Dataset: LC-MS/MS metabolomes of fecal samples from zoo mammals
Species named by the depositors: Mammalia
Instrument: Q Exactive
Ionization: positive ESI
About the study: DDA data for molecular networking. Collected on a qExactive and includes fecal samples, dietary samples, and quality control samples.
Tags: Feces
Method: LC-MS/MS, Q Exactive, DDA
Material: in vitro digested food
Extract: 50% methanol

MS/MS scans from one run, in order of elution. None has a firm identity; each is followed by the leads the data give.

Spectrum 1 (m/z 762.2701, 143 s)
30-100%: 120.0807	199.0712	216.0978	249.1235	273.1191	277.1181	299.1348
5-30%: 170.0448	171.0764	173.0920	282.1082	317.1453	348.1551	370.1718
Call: Small ions: 173.0920 C7H13N2O3+, 171.0764 C7H11N2O3+, 170.0448 C7H8NO4+, 120.0807 C8H10N+. Often a marker: 120.0807 (phenylalanine immonium); isomers are possible.

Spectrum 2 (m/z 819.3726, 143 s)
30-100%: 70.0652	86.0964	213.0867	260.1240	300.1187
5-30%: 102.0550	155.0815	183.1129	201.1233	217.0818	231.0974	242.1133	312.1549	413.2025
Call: Small ions: 155.0815 C7H11N2O2+, 102.0550 C4H8NO2+, 86.0964 C5H12N+, 70.0652 C4H8N+. Often a marker: 86.0964 (leucine or isoleucine immonium), 70.0652 (proline immonium); isomers are possible.

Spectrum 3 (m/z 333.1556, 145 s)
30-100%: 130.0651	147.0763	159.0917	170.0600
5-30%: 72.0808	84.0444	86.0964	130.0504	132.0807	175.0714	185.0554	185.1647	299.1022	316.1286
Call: Tentatively tryptophylglutamine, NC(=O)CCC(NC(=O)C(N)Cc1c[nH]c2ccccc12)C(=O)O or a related isomer (C16H20N4O4, [M+H]+).
Structure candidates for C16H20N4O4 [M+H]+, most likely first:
tryptophylglutamine, NC(=O)CCC(NC(=O)C(N)Cc1c[nH]c2ccccc12)C(=O)O: 54%
Tryptophyl-Gamma-glutamate, NC(CCC(=O)NC(=O)C(N)Cc1c[nH]c2ccccc12)C(=O)O: 3%
something else: 43%
Annotated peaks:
316.1286 C16H18N3O4+ (NH3 lost)
185.0554 C7H9N2O4+ (C9H12N2 lost)
175.0714 C6H11N2O4+ (C10H10N2 lost)
170.0600 C11H8NO+ (C5H13N3O3 lost)
159.0917 C10H11N2+ (C6H10N2O4 lost)
147.0763 C5H11N2O3+ (C11H10N2O lost)
132.0807 C9H10N+
130.0651 C9H8N+
130.0504 C5H8NO3+
86.0964 C5H12N+
84.0444 C4H6NO+
72.0808 C4H10N+

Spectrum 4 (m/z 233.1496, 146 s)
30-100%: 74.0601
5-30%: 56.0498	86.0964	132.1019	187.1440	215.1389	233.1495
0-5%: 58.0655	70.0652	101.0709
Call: Ion C10H21N2O4+, likely [M+H]+ of C10H20N2O4; structure open.
Structure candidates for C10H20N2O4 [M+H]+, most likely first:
Threonylleucine, CC(C)CC(NC(=O)C(N)C(C)O)C(=O)O: 30%
Thr-Ile, CCC(C)C(NC(=O)C(N)C(C)O)C(=O)O: 10%
something else: 60%
Annotated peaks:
233.1495 precursor
215.1389 C10H19N2O3+ (H2O lost)
187.1440 C9H19N2O2+ (CH2O2 lost)
132.1019 C6H14NO2+ (C4H7NO2 lost)
86.0964 C5H12N+ (C5H9NO4 lost)
74.0601 C3H8NO+ (C7H13NO3 lost)
70.0652 C4H8N+ (C6H13NO4 lost)
56.0498 C3H6N+ (C7H15NO4 lost)

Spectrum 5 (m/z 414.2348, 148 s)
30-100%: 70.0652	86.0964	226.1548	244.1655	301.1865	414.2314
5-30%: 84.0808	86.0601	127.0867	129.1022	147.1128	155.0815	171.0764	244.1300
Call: Candidate ion formulas, none certain: C18H32N5O6+, score 0.88. If right, neutral C18H31N5O6, [M+H]+. Under C18H32N5O6+: fragments: 301.1865 C13H25N4O4+, 244.1655 C11H22N3O3+, 244.1300 C10H18N3O4+, 226.1548 C11H20N3O2+, 171.0764 C7H11N2O3+, 155.0815 C7H11N2O2+, 147.1128 C6H15N2O2+, 129.1022 C6H13N2O+, 127.0867 C6H11N2O+, 86.0964 C5H12N+, 86.0601 C4H8NO+, 84.0808 C5H10N+, 70.0652 C4H8N+.

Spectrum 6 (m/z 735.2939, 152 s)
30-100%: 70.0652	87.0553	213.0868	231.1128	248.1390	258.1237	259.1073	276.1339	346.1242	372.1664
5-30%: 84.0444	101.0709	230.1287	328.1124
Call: Candidate ion formulas, none certain: C30H47N4O17+, score 0.11. Small ions: 101.0709 C4H9N2O+, 87.0553 C3H7N2O+, 84.0444 C4H6NO+, 70.0652 C4H8N+. Often a marker: 84.0444 (glutamate or glutamine fragment), 70.0652 (proline immonium); isomers are possible.

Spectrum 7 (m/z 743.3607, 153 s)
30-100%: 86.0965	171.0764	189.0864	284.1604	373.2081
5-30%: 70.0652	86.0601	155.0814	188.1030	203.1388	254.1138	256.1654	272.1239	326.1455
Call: Candidate ion formulas, none certain: C36H51N6O11+, score 0.11. Small ions: 171.0764 C7H11N2O3+, 155.0814 C7H11N2O2+, 86.0965 C5H12N+, 86.0601 C4H8NO+, 70.0652 C4H8N+. Often a marker: 86.0965 (leucine or isoleucine immonium), 70.0652 (proline immonium); isomers are possible.

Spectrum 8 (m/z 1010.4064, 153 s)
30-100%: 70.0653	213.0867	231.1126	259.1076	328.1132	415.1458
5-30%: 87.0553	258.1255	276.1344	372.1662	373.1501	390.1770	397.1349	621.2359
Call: Small ions: 87.0553 C3H7N2O+, 70.0653 C4H8N+. Often a marker: 70.0653 (proline immonium); isomers are possible.
